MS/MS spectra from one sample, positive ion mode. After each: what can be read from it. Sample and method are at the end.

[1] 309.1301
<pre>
59.0493	2.94 C3H7O+
69.0698	1.19 C5H9+
70.0260	1.83
81.0698	1.75 C6H9+
83.0854	1.24 C6H11+
93.0698	1.14 C7H9+
95.0854	1.32 C7H11+
107.0853	1.20 C8H11+
109.1012	1.53 C8H13+
121.1009	1.30 C9H13+ (C5H9NaO6 lost)
136.0614	1.48
137.0594	1.32 C8H9O2+ (C6H13NaO4 lost)
145.1012	2.17 C11H13+ (C3H9NaO6 lost)
147.1165	1.70 C11H15+ (C3H7NaO6 lost)
159.1163	1.97 C12H15+ (C2H7NaO6 lost)
167.1427	1.60 C11H19O+ (C3H3NaO5 lost)
185.1323	1.42
199.1480	1.76
213.1638	1.37
253.1945	1.88
269.1895	2.15
309.1302	100.00 precursor
</pre>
C14H22NaO6+; most likely C14H22O6 as [M+Na]+. No structure assigned. (p = 0.79). It comes off at 608 s.

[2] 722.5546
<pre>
67.0542	57.86 C5H7+
69.0699	21.19 C5H9+
81.0698	42.65 C6H9+
83.0854	22.36 C6H11+
93.0697	23.12 C7H9+
95.0854	27.37 C7H11+
97.1010	10.85 C7H13+
107.0853	16.49 C8H11+
109.1010	72.12 C8H13+
121.1009	17.70 C9H13+
135.1166	12.70 C10H15+
145.0968	22.40
149.1322	27.64 C11H17+
163.0386	29.42 C9H7O3+
173.1168	24.49 C9H17O3+
337.2735	13.44 C21H37O3+
423.2731	100.00 C24H39O6+
424.2766	15.14
493.3876	65.97 C30H53O5+
494.3907	14.20
533.4195	62.35 C33H57O5+ (C9H19NO3 lost)
534.4217	13.42
</pre>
Ion formula probably C42H76NO8+. It comes off at 608 s.

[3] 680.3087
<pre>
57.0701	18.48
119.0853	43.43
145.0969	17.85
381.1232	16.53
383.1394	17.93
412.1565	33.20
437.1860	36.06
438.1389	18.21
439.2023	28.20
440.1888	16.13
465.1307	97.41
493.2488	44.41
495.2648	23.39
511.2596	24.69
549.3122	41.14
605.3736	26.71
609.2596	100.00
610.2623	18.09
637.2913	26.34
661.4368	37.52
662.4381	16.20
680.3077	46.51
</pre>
By mass alone: 145.0969 C6H13N2O2+, 119.0853 C9H11+, 57.0701 C4H9+. It comes off at 608 s.

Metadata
Source: Alternaria
MS platform: Q Exactive
Preparation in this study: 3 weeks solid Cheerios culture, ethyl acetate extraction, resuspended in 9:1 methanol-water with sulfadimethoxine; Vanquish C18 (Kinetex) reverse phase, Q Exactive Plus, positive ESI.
Extract: ethyl acetate
Material: fungal culture extract
Time: 3 weeks
Method: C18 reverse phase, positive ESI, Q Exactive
Data set: Chemical and Genetic Fungal Diversity
